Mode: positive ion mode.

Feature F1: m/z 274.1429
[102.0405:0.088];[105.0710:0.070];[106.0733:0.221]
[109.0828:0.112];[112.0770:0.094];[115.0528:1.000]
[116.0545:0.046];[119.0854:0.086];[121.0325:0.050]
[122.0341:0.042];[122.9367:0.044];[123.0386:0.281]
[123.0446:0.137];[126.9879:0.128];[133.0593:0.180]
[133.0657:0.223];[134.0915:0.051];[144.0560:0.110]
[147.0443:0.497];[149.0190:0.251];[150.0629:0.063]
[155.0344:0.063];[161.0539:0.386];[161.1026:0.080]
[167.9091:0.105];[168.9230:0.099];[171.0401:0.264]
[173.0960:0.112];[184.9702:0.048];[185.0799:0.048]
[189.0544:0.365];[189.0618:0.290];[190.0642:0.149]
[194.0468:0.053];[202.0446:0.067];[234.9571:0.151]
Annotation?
Likely formula C16H19NO3 ([M+H]+, ion C16H20NO3+). RT = 6.3 min

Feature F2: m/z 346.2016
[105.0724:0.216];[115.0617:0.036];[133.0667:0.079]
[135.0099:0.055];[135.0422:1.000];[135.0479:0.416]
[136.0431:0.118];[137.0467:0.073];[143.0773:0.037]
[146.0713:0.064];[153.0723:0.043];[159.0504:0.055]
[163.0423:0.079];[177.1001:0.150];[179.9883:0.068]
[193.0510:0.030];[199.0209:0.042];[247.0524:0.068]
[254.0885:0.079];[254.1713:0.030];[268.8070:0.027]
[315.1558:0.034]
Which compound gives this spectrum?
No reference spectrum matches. Candidate ion formulas, none certain: C17H32NO4S+ 0.25. RT = 6.4 min

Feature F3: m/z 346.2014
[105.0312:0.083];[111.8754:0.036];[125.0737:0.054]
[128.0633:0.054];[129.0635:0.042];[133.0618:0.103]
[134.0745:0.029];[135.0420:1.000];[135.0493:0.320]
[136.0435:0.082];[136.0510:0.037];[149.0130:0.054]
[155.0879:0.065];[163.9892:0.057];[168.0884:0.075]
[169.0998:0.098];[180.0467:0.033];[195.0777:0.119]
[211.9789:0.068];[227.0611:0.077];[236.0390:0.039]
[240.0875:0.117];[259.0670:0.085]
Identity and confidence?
Tentative composition C20H28NO4+. RT = 6.4 min.
Annotated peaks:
  135.0420: C8H7O2+
  169.0998: C13H13+

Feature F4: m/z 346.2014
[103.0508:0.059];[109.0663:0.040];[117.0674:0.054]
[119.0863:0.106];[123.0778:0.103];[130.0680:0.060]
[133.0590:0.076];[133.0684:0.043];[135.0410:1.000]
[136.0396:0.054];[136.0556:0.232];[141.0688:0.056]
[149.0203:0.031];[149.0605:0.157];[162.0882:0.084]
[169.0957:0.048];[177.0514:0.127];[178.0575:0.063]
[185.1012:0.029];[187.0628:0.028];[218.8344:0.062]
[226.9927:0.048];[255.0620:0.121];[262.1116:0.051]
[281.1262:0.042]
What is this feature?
Tentative composition C20H28NO4+. Some main peaks are unassigned, so the spectrum may be mixed. RT = 6.4 min

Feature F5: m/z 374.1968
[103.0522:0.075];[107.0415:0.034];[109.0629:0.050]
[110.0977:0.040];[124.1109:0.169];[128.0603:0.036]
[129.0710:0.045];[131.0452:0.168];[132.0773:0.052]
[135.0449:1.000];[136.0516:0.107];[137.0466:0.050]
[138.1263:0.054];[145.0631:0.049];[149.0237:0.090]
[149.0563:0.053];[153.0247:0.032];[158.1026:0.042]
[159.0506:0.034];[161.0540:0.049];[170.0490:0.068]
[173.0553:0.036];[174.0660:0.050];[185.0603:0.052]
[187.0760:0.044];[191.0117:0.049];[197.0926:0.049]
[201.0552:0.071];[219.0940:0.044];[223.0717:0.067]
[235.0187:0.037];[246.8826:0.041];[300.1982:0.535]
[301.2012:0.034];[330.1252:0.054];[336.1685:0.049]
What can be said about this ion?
Tentative composition C21H28NO5+. RT = 6.6 min

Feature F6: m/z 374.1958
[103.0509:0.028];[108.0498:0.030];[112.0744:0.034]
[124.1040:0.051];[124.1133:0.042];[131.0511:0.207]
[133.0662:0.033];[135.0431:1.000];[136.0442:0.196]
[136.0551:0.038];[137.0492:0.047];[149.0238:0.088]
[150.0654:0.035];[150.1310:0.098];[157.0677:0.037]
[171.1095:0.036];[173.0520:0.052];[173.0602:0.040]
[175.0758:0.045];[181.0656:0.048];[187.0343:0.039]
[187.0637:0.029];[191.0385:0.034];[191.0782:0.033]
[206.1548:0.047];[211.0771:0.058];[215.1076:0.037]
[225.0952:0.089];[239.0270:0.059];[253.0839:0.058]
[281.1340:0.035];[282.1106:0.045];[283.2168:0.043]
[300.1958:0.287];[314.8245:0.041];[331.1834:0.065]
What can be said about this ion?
Likely formula C21H27NO5 ([M+H]+, ion C21H28NO5+). RT = 6.7 min.
Annotated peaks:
  135.0431: C8H7O2+
  149.0238: C8H5O3+
  175.0758: C11H11O2+
  300.1958: C19H26NO2+

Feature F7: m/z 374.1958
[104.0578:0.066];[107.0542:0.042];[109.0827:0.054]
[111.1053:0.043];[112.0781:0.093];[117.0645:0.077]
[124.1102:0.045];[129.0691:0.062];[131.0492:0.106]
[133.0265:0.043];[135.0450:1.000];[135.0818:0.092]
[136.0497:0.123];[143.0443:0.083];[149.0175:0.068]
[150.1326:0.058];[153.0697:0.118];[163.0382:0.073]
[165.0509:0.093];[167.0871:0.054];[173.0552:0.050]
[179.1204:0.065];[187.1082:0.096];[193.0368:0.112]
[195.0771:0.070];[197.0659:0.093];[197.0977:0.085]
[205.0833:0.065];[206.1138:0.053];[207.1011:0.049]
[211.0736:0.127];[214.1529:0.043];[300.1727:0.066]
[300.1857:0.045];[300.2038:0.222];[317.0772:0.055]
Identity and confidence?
Ion formula C21H28NO5+; adduct and structure open. This scan alone may not settle the call. RT = 6.7 min

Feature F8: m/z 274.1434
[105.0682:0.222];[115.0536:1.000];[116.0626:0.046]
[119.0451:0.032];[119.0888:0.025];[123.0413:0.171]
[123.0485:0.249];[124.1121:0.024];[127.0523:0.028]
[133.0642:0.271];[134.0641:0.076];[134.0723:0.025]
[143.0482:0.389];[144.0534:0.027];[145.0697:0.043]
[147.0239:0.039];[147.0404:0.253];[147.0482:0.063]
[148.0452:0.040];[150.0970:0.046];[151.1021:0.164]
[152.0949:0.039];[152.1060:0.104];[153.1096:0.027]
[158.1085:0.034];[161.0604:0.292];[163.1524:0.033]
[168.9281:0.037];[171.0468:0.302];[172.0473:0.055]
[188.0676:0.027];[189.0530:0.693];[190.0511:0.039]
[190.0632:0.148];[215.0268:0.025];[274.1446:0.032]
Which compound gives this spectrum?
Tentatively O=C(C=CC=Cc1ccc(O)c(O)c1)N1CCCCC1 (C16H19NO3, [M+H]+). RT = 6.7 min.
Annotated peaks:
  105.0682: C8H9+
  115.0536: C9H7+
  133.0642: C9H9O+
  143.0482: C10H7O+
  152.1060: C9H14NO+
  189.0530: C11H9O3+
  190.0632: C14H8N+
  274.1446: C16H20NO3+ (precursor)
Structure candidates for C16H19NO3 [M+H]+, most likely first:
  O=C(C=CC=Cc1ccc(O)c(O)c1)N1CCCCC1, p=62%
  O=C(C=CC=Cc1cccc(O)c1O)N1CCCCC1 (in silico), p=3%
  none of these, p=35%

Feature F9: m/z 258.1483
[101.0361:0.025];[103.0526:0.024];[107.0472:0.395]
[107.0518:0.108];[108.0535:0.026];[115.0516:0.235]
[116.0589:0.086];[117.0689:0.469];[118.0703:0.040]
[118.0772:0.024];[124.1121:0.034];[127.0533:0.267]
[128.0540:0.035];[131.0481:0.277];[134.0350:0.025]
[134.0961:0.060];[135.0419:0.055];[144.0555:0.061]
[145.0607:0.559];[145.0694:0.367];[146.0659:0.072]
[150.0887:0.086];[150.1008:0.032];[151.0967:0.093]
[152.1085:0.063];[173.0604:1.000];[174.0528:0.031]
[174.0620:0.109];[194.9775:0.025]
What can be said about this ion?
Ion formula C16H20NO2+; adduct and structure open. This scan alone may not settle the call. RT = 6.7 min

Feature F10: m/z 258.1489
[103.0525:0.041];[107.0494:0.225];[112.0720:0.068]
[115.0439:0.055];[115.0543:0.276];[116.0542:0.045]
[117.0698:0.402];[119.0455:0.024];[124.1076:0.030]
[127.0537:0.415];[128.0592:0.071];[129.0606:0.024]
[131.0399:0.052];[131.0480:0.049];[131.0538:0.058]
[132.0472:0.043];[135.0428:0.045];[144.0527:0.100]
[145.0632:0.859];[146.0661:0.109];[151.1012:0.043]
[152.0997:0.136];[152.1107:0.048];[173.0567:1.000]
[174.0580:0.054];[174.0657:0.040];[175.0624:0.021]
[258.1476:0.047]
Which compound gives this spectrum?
Ion formula C16H20NO2+; adduct and structure open. RT = 6.8 min.
Annotated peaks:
  103.0525: C8H7+
  107.0494: C7H7O+
  115.0543: C9H7+
  117.0698: C9H9+
  127.0537: C10H7+
  131.0480: C9H7O+
  135.0428: C8H7O2+
  145.0632: C10H9O+
  258.1476: C16H20NO2+ (precursor)

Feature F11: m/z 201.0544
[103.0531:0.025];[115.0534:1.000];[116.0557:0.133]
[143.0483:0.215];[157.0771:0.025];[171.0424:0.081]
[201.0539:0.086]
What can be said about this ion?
Ion formula C12H9O3+; adduct and structure open. Likely class: Benzodioxoles. RT = 6.8 min.
Annotated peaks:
  115.0534: C9H7+
  143.0483: C10H7O+
  171.0424: C11H7O2+
  201.0539: C12H9O3+ (precursor)
Structure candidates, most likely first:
  Piperic Acid, O=C(O)C=CC=Cc1ccc2c(c1)OCO2 as [M+H-H2O]+, p=30%
  4-(1,3-benzodioxol-5-ylmethylidene)cyclobut-2-en-1-one, O=C1C=CC1=Cc1ccc2c(c1)OCO2 as [M+H]+, p=3%
  none of these, p=67%

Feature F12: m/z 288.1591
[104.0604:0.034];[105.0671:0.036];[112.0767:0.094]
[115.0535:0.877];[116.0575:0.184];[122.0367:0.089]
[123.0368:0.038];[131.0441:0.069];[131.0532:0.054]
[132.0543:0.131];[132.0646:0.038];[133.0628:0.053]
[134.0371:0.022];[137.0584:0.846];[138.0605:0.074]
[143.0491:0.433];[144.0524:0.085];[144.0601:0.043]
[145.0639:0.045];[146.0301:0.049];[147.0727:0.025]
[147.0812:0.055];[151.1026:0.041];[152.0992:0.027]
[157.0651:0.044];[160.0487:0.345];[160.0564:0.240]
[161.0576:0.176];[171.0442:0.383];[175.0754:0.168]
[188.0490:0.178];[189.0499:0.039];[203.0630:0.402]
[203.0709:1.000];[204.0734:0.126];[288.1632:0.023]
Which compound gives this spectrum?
Ion formula C17H22NO3+; adduct and structure open. Likely class: Phenols. RT = 6.9 min.
Annotated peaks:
  115.0535: C9H7+
  133.0628: C9H9O+
  137.0584: C8H9O2+
  143.0491: C10H7O+
  145.0639: C10H9O+
  157.0651: C11H9O+
  161.0576: C10H9O2+
  171.0442: C11H7O2+
  175.0754: C11H11O2+

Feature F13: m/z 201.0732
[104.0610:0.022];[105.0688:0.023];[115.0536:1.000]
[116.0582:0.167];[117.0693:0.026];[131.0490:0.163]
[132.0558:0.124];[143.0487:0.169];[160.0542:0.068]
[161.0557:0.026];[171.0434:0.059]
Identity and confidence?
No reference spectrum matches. Candidate ion formulas, none certain: C13H13S+ 0.15. Low-mass fragments fit 115.0536 C9H7+. RT = 6.9 min

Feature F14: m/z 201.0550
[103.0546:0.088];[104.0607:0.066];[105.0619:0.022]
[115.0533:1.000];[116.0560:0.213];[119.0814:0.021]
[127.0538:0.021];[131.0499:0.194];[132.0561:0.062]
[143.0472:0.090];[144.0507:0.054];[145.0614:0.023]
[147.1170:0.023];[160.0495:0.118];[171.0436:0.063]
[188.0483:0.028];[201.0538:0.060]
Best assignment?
Tentative composition C12H9O3+. May be an in-source fragment. RT = 6.9 min.
Annotated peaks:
  103.0546: C8H7+
  115.0533: C9H7+
  143.0472: C10H7O+
  171.0436: C11H7O2+
  201.0538: C12H9O3+ (precursor)

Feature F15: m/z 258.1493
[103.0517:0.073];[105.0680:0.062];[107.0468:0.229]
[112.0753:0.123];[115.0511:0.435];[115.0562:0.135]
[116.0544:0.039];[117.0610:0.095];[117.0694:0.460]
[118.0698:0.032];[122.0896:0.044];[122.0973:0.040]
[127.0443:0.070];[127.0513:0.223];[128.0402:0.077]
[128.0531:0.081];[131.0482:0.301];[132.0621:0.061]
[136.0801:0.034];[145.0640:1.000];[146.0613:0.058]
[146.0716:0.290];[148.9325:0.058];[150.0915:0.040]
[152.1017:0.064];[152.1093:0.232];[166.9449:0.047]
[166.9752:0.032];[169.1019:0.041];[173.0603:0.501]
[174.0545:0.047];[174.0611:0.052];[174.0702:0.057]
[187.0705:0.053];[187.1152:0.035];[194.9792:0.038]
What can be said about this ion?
Likely formula C16H19NO2 ([M+H]+, ion C16H20NO2+). This scan alone may not settle the call. RT = 7.0 min.
Annotated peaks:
  105.0680: C8H9+
  112.0753: C6H10NO+
  117.0694: C9H9+
  131.0482: C9H7O+
  145.0640: C10H9O+
  174.0545: C10H8NO2+
Structure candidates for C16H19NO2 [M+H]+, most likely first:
  Coumaperine, O=C(C=CC=Cc1ccc(O)cc1)N1CCCCC1, p=30%
  none of these, p=70%

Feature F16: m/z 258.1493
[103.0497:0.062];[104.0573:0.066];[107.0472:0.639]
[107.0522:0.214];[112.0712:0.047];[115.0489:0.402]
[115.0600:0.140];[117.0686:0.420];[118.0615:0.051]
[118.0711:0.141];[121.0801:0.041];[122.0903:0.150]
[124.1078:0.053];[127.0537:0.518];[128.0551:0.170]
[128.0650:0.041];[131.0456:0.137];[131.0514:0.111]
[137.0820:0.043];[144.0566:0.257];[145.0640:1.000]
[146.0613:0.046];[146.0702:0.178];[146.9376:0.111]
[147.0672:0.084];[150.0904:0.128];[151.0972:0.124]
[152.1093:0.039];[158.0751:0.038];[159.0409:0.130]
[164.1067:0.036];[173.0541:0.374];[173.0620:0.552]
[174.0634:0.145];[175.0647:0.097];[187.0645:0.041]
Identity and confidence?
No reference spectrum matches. Formula: undetermined. Low-mass fragments fit 127.0537 C10H7+. RT = 7.0 min

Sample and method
Instrument: Xevo G2 Q-Tof
Preparation in this study: Plant material extracted with MeOH by sonication for 3 h, dissolved at 2 mg/mL. UPLC BEH C18, water/MeCN with 0.1% formic acid, 5-95% B gradient; Xevo G2 Q-TOF ESI, DDA.
Material: plant
Method: positive ion mode, Xevo G2 Q-TOF, C18 LC-MS/MS
Extract: methanol extract
Dataset: LC-MS/MS data from 337 Medicinal Plants listed in Korean Pharmacopeia
